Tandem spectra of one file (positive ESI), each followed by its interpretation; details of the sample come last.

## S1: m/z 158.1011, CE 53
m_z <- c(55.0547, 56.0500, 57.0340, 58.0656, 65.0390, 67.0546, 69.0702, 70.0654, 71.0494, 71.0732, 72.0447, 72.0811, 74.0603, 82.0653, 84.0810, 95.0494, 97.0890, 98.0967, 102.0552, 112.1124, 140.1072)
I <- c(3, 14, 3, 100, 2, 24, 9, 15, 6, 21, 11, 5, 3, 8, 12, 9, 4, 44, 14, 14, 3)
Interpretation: Unknown. The spectrum may be mixed. Retention time: 595 s.

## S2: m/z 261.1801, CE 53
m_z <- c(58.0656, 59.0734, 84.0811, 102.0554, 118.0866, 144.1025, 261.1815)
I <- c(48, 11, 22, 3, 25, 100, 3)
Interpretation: Best ion formula, uncertain: C12H25N2O4+. Retention time: 598 s.
Peak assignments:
- 261.1815 = C12H25N2O4+ precursor
- 144.1025 = C7H14NO2+
- 118.0866 = C5H12NO2+
- 84.0811 = C5H10N+
- 58.0656 = C3H8N+

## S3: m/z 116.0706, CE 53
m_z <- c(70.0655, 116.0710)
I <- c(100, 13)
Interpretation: [M+H]+ of C5H9NO2, probably Proline, O=C(O)C1CCCN1. Class: Carboxylic acids and derivatives. A better scan would help confirm this. Retention time: 605 s.
Peak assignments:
- 116.0710 = C5H10NO2+ precursor
- 70.0655 = C4H8N+ pyrrolinium (proline/pyrrolidine immonium)
Chance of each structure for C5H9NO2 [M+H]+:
- 0.75 Proline, O=C(O)C1CCCN1
- 0.03 2-(prop-1-enylamino)acetic acid, CC=CNCC(=O)O
- 0.22 other

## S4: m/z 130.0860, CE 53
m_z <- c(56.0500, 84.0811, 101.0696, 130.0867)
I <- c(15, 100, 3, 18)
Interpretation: Likely formula C6H11NO2 ([M+H]+, ion C6H12NO2+). Retention time: 599 s.
Peak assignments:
- 130.0867 = C6H12NO2+ precursor
- 84.0811 = C5H10N+ loss of CH2O2
- 56.0500 = C3H6N+ loss of C3H6O2
Chance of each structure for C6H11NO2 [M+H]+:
- 0.27 Pipecolic acid, O=C(O)C1CCCCN1
- 0.73 other

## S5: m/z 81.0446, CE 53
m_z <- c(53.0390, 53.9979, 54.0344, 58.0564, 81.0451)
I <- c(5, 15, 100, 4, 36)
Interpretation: Likely formula C4H4N2 ([M+H]+, ion C4H5N2+). Retention time: 608 s.
Peak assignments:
- 81.0451 = C4H5N2+ precursor
- 54.0344 = C3H4N+ loss of HCN
Chance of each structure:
- 0.18 Pyrimidine, c1cncnc1 as [M+H]+
- 0.07 1H-imidazol-5-ylmethanol, OCc1cnc[nH]1 as [M+H-H2O]+
- 0.03 Pyrazine, c1cnccn1 as [M+H]+
- 0.72 other

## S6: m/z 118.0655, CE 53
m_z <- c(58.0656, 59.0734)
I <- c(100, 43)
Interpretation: Composition C8H8N+; not identified further. The spectrum may be mixed. Retention time: 602 s.

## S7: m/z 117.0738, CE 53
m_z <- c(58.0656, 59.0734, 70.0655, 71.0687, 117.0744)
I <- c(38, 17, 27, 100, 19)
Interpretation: Composition C5H10NO2+; not identified further. The selected precursor is its M+1 isotope peak. Retention time: 611 s.

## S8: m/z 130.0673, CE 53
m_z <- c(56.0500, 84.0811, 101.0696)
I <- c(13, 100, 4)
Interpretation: Best ion formula, uncertain: C6H12NS+. The spectrum may be mixed. Retention time: 605 s.
Peak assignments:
- 84.0811 = C5H10N+ loss of CH2S
- 56.0500 = C3H6N+ loss of C3H6S

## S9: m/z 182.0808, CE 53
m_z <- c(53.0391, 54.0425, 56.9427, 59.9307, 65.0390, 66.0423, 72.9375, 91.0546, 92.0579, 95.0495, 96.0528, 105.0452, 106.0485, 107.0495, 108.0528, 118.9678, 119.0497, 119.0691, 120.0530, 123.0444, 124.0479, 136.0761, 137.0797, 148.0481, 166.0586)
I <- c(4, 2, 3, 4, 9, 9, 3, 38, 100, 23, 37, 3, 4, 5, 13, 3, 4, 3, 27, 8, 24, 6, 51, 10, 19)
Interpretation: Composition C9H12NO3+; not identified further. Some main peaks are unassigned, so the spectrum may be mixed. Retention time: 599 s.

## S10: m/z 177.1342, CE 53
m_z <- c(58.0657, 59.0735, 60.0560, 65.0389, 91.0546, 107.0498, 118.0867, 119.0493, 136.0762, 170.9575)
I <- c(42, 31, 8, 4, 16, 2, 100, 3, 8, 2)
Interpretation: Best ion formula, uncertain: C6H17N4O2+. Retention time: 611 s.
Peak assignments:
- 118.0867 = C5H12NO2+ loss of CH5N3
- 58.0657 = C3H8N+

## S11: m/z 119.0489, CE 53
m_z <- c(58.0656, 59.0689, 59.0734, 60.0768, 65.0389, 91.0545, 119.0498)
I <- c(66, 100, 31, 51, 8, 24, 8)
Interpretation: Composition C8H7O+; not identified further. Possibly formed in the source. The spectrum may be mixed. Retention time: 601 s.

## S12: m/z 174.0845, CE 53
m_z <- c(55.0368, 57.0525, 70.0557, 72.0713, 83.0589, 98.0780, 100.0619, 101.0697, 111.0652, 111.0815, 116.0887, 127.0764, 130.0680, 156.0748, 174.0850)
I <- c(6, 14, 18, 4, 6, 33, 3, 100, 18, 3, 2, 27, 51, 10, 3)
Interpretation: Precursor loses H2O to 156.0748. Retention time: 605 s.

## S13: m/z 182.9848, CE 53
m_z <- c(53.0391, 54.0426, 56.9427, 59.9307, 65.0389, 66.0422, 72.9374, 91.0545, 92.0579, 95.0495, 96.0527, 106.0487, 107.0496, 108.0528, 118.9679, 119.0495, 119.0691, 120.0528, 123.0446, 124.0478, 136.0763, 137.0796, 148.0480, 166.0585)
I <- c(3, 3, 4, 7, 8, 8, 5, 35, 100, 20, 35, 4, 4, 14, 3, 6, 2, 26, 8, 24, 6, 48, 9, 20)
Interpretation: Likely inorganic or metal-containing ion. A better scan would help confirm this. The spectrum may be mixed. Retention time: 608 s.

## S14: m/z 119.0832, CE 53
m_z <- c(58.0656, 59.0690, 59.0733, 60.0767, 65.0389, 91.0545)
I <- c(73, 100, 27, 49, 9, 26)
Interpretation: No confident match or formula. The spectrum may be mixed. Retention time: 602 s.

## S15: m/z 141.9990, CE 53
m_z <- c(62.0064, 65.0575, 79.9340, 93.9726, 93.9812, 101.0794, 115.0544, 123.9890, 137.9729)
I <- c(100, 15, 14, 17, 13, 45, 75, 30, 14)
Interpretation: Precursor loses H2O to 123.9890. Retention time: 596 s.

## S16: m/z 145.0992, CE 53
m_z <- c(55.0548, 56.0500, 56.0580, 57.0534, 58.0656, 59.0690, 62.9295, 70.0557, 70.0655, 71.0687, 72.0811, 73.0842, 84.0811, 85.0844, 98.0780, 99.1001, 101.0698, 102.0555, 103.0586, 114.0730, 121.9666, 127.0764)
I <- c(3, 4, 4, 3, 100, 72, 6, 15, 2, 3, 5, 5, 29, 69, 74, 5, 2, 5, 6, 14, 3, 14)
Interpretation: Unknown. The spectrum may be mixed. Retention time: 602 s.

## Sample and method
Organism or sample type: Rattus norvegicus
Acquired on: Thermo Q Exactive Orbitrap
Study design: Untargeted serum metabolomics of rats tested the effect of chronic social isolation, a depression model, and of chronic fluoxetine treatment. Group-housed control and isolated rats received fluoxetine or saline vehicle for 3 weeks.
Treatment: vehicle (saline)
Material: serum
Time: 3 weeks treatment
Health: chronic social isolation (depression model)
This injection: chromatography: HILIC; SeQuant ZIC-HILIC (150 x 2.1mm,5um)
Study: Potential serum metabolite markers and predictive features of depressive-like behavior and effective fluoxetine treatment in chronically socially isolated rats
